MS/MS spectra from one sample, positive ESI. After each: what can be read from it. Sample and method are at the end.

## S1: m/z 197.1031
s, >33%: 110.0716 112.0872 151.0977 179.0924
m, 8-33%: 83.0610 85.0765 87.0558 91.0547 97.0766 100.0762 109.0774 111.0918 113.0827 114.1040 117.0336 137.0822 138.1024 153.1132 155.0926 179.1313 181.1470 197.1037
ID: Ion C8H13N4O2+, likely [M+H]+ of C8H12N4O2; structure open. RT = 7.3 min.
Fragment ions: 83.0610: C4H7N2+; 85.0765: C4H9N2+; 87.0558: C3H7N2O+; 97.0766: C5H9N2+; 100.0762: C5H10NO+ (C3H3N3O lost); 110.0716: C5H8N3+ (C3H5NO2 lost); 111.0918: C6H11N2+ (C2H2N2O2 lost); 112.0872: C5H10N3+ (C3H3NO2 lost); 113.0827: C4H9N4+ (C4H4O2 lost); 137.0822: C6H9N4+ (C2H4O2 lost); 138.1024: C7H12N3+ (CHNO2 lost); 151.0977: C7H11N4+ (CH2O2 lost); 153.1132: C7H13N4+ (CO2 lost); 155.0926: C6H11N4O+ (C2H2O lost); 179.0924: C8H11N4O+ (H2O lost); 197.1037: precursor
Chance of each structure for C8H12N4O2 [M+H]+: 2-acetamido-3-(1H-imidazol-5-yl)propanamide, CC(=O)NC(Cc1cnc[nH]1)C(N)=O (0.09); N-acetyl-2-amino-3-(1H-imidazol-5-yl)propanamide, CC(=O)NC(=O)C(N)Cc1cnc[nH]1 (0.06); CC(=N)NC(Cc1cnc[nH]1)C(=O)O (in silico) (0.03); not listed (0.82)

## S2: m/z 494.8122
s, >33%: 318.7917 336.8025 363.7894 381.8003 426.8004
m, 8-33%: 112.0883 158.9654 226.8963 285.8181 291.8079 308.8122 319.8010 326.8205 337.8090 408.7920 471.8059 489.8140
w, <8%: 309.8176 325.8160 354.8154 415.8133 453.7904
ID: Reads as inorganic or metal-containing ion. RT = 7.3 min

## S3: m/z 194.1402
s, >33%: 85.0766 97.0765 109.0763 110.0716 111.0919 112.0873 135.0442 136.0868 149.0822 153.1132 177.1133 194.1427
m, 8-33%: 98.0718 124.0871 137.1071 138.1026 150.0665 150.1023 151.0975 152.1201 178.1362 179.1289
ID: Precursor loses NH3 to 177.1133, C2H7N to 149.0822. Formula candidates: C9H16N5+ 0.77. Top candidate: [M+H]+ of C9H15N5. Assuming C9H16N5+: assigned ions: 153.1132 C7H13N4+, 151.0975 C7H11N4+, 150.1023 C8H12N3+, 149.0822 C7H9N4+, 138.1026 C7H12N3+, 137.1071 C8H13N2+, 136.0868 C7H10N3+, 124.0871 C6H10N3+, 112.0873 C5H10N3+, 111.0919 C6H11N2+, 110.0716 C5H8N3+, 109.0763 C6H9N2+, 98.0718 C4H8N3+, 97.0765 C5H9N2+, 85.0766 C4H9N2+. RT = 7.4 min

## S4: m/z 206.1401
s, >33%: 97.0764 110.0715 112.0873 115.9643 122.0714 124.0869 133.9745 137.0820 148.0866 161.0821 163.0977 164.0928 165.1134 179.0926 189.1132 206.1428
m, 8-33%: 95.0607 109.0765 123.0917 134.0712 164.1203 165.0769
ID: Precursor loses NH3 to 189.1132, C3H6 to 164.0928, C2H7N to 161.0821. By mass alone: 134.0712 C7H8N3+, 124.0869 C6H10N3+, 123.0917 C7H11N2+, 122.0714 C6H8N3+, 112.0873 C5H10N3+, 110.0715 C5H8N3+, 109.0765 C6H9N2+, 97.0764 C5H9N2+, 95.0607 C5H7N2+. Possible markers: 110.0715 (histidine immonium). RT = 7.4 min

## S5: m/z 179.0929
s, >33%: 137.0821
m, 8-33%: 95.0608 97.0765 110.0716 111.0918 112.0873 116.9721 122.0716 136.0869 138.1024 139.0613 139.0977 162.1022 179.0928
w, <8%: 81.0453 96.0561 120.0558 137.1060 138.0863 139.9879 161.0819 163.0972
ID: Ion C8H11N4O+, likely [M+H]+ of C8H10N4O; structure open. RT = 7.4 min.
Fragment ions: 81.0453: C4H5N2+ (C4H6N2O lost); 95.0608: C5H7N2+ (C3H4N2O lost); 96.0561: C4H6N3+ (C4H5NO lost); 97.0765: C5H9N2+ (C3H2N2O lost); 110.0716: C5H8N3+ (C3H3NO lost); 111.0918: C6H11N2+ (C2N2O lost); 112.0873: C5H10N3+ (C3HNO lost); 120.0558: C6H6N3+ (C2H5NO lost); 122.0716: C6H8N3+ (C2H3NO lost); 136.0869: C7H10N3+ (HNCO lost); 137.0821: C6H9N4+ (C2H2O lost); 139.0613: C5H7N4O+ (C3H4 lost); 161.0819: C8H9N4+ (H2O lost); 179.0928: precursor

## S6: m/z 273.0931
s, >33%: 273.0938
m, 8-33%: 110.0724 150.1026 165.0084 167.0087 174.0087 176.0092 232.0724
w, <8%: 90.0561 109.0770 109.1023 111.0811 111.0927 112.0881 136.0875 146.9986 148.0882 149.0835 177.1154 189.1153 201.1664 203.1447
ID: No confident match or formula. RT = 7.4 min

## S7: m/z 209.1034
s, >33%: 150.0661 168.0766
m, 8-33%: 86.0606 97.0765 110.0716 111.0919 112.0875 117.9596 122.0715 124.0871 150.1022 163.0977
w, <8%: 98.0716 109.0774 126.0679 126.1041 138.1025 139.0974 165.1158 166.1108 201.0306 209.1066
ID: Ion formula probably C9H13N4O2+. This scan alone may not settle the call. RT = 7.4 min.
Fragment ions: 86.0606: C4H8NO+; 97.0765: C5H9N2+; 98.0716: C4H8N3+; 110.0716: C5H8N3+ (C4H5NO2 lost); 111.0919: C6H11N2+ (C3H2N2O2 lost); 112.0875: C5H10N3+ (C4H3NO2 lost); 122.0715: C6H8N3+ (C3H5NO2 lost); 124.0871: C6H10N3+ (C3H3NO2 lost); 138.1025: C7H12N3+ (C2HNO2 lost); 139.0974: C6H11N4+ (C3H2O2 lost); 150.0661: C7H8N3O+ (C2H5NO lost); 150.1022: C8H12N3+ (CHNO2 lost); 163.0977: C8H11N4+ (CH2O2 lost); 168.0766: C7H10N3O2+ (C2H3N lost)

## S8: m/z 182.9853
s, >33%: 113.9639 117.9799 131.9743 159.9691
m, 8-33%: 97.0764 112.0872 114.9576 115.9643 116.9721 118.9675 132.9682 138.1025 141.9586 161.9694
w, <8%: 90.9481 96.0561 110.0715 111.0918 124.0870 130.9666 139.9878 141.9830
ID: Reads as inorganic or metal-containing ion. RT = 7.4 min

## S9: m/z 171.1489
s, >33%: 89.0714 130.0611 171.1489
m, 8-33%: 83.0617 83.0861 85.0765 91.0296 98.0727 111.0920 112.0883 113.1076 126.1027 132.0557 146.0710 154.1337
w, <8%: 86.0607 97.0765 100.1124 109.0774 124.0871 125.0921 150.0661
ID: Ion formula probably C9H19N2O+. The call may need more than this one scan. RT = 7.4 min

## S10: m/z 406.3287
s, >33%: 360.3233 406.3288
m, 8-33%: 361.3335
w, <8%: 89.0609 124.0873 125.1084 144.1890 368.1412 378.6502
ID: Ion formula probably C23H45NNaO3+. This scan alone may not settle the call. RT = 7.4 min

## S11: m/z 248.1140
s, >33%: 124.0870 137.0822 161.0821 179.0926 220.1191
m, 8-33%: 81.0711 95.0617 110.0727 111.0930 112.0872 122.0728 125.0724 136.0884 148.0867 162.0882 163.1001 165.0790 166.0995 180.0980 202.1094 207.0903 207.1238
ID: Ion formula probably C11H14N5O2+. RT = 7.4 min.
Fragment ions: 112.0872: C5H10N3+; 124.0870: C6H10N3+; 137.0822: C6H9N4+; 148.0867: C8H10N3+; 161.0821: C8H9N4+ (C3H5NO2 lost); 165.0790: C9H11NO2+•; 179.0926: C8H11N4O+ (C3H3NO lost); 202.1094: C10H12N5+ (CH2O2 lost); 220.1191: C10H14N5O+ (CO lost)

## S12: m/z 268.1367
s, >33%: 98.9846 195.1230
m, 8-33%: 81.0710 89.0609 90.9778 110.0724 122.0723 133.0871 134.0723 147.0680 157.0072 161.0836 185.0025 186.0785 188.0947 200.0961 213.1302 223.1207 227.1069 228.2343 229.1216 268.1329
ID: Unknown. RT = 7.4 min

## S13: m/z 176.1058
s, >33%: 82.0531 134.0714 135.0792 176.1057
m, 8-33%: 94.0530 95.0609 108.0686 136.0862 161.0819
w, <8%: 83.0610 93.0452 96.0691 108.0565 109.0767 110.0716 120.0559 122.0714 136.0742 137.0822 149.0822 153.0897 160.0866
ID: By mass alone: 137.0822 C6H9N4+, 134.0714 C7H8N3+, 120.0559 C6H6N3+, 110.0716 C5H8N3+. RT = 7.4 min

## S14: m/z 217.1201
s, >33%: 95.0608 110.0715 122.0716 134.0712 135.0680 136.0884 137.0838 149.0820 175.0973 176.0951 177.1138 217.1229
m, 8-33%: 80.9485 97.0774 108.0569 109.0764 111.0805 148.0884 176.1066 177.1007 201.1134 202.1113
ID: By mass alone: 134.0712 C7H8N3+, 122.0716 C6H8N3+, 111.0805 C7H11O+, 110.0715 C5H8N3+, 109.0764 C6H9N2+, 95.0608 C5H7N2+. Possible markers: 110.0715 (histidine immonium). RT = 7.4 min

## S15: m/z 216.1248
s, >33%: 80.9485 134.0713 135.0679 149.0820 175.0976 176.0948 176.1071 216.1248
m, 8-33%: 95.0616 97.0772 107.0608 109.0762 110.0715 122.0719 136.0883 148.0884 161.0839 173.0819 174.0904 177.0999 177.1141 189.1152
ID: Ion formula probably C11H14N5+. The call may need more than this one scan. RT = 7.4 min.
Fragment ions: 95.0616: C5H7N2+; 97.0772: C5H9N2+; 107.0608: C6H7N2+; 109.0762: C6H9N2+; 110.0715: C5H8N3+; 122.0719: C6H8N3+ (C5H6N2 lost); 134.0713: C7H8N3+ (C4H6N2 lost); 135.0679: C6H7N4+ (C5H7N lost); 149.0820: C7H9N4+ (C4H5N lost); 173.0819: C9H9N4+ (C2H5N lost); 174.0904: C9H10N4+•; 175.0976: C9H11N4+ (C2H3N lost); 176.1071: C9H12N4+•; 216.1248: precursor

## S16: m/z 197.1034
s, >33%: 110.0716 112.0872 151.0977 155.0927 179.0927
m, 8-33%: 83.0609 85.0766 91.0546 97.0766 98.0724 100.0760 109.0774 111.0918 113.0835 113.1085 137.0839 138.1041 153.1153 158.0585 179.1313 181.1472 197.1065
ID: Ion C8H13N4O2+, likely [M+H]+ of C8H12N4O2; structure open. RT = 7.4 min.
Fragment ions: 83.0609: C4H7N2+; 85.0766: C4H9N2+; 97.0766: C5H9N2+; 98.0724: C4H8N3+ (C4H5NO2 lost); 100.0760: C5H10NO+ (C3H3N3O lost); 110.0716: C5H8N3+ (C3H5NO2 lost); 111.0918: C6H11N2+ (C2H2N2O2 lost); 112.0872: C5H10N3+ (C3H3NO2 lost); 113.1085: C6H13N2+ (C2N2O2 lost); 151.0977: C7H11N4+ (CH2O2 lost); 155.0927: C6H11N4O+ (C2H2O lost); 179.0927: C8H11N4O+ (H2O lost)
Chance of each structure for C8H12N4O2 [M+H]+: 2-acetamido-3-(1H-imidazol-5-yl)propanamide, CC(=O)NC(Cc1cnc[nH]1)C(N)=O (0.09); N-acetyl-2-amino-3-(1H-imidazol-5-yl)propanamide, CC(=O)NC(=O)C(N)Cc1cnc[nH]1 (0.06); CC(=N)NC(Cc1cnc[nH]1)C(=O)O (in silico) (0.03); not listed (0.82)

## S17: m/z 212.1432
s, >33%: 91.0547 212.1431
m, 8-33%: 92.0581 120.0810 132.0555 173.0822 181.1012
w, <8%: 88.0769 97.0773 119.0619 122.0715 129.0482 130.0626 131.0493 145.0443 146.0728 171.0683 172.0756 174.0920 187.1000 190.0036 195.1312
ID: [M+H]+ of C15H17N, probably dibemethine, CN(Cc1ccccc1)Cc1ccccc1. RT = 7.4 min.
Fragment ions: 91.0547: C7H7+ benzyl/tropylium; 120.0810: C8H10N+ (C7H8 lost); 181.1012: C14H13+ (CH5N lost); 212.1431: precursor
Chance of each structure for C15H17N [M+H]+: dibemethine, CN(Cc1ccccc1)Cc1ccccc1 (0.77); not listed (0.23)

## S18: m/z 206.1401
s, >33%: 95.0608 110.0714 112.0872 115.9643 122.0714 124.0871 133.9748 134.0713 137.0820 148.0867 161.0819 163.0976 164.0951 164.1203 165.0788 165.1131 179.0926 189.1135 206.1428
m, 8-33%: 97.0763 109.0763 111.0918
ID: Precursor loses NH3 to 189.1135, C2H7N to 161.0819. By mass alone: 134.0713 C7H8N3+, 124.0871 C6H10N3+, 122.0714 C6H8N3+, 112.0872 C5H10N3+, 111.0918 C6H11N2+, 110.0714 C5H8N3+, 109.0763 C6H9N2+, 97.0763 C5H9N2+, 95.0608 C5H7N2+. Possible markers: 110.0714 (histidine immonium). RT = 7.5 min

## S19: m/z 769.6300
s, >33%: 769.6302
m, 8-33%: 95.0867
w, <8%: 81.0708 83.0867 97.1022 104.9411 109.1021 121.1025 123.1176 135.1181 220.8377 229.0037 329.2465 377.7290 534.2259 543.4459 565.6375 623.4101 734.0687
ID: Ion formula probably C47H86NaO6+. RT = 7.5 min.
Fragment ions: 81.0708: C6H9+; 83.0867: C6H11+; 95.0867: C7H11+; 97.1022: C7H13+; 109.1021: C8H13+; 121.1025: C9H13+; 123.1176: C9H15+; 135.1181: C10H15+; 329.2465: C20H34NaO2+; 769.6302: precursor

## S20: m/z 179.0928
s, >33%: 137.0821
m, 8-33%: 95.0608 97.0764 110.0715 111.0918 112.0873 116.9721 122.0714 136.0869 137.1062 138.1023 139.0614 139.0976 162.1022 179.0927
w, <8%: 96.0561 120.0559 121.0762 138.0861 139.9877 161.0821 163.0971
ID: Ion C8H11N4O+, likely [M+H]+ of C8H10N4O; structure open. RT = 7.5 min.
Fragment ions: 95.0608: C5H7N2+ (C3H4N2O lost); 96.0561: C4H6N3+ (C4H5NO lost); 97.0764: C5H9N2+ (C3H2N2O lost); 110.0715: C5H8N3+ (C3H3NO lost); 111.0918: C6H11N2+ (C2N2O lost); 112.0873: C5H10N3+ (C3HNO lost); 120.0559: C6H6N3+ (C2H5NO lost); 121.0762: C7H9N2+ (CH2N2O lost); 122.0714: C6H8N3+ (C2H3NO lost); 136.0869: C7H10N3+ (HNCO lost); 137.0821: C6H9N4+ (C2H2O lost); 139.0614: C5H7N4O+ (C3H4 lost); 161.0821: C8H9N4+ (H2O lost); 179.0927: precursor

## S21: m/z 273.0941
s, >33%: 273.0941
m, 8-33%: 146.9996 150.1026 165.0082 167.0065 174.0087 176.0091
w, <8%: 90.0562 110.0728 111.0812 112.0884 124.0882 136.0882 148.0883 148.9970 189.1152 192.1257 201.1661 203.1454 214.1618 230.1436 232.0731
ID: By mass alone: 150.1026 C8H12N3+, 111.0812 C7H11O+. RT = 7.5 min

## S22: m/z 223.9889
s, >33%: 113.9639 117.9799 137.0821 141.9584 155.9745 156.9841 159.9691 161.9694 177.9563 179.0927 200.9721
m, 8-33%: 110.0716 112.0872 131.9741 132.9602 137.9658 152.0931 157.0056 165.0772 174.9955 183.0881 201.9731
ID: Reads as inorganic or metal-containing ion. This scan alone may not settle the call. RT = 7.5 min

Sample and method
Species: Homo sapiens
Instrument: Q Exactive
Preparation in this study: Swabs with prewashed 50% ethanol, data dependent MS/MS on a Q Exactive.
Material: skin or object surface swab
Extract: 50% ethanol swab
Study: MS Group 4 Person 4.1 through 4.4
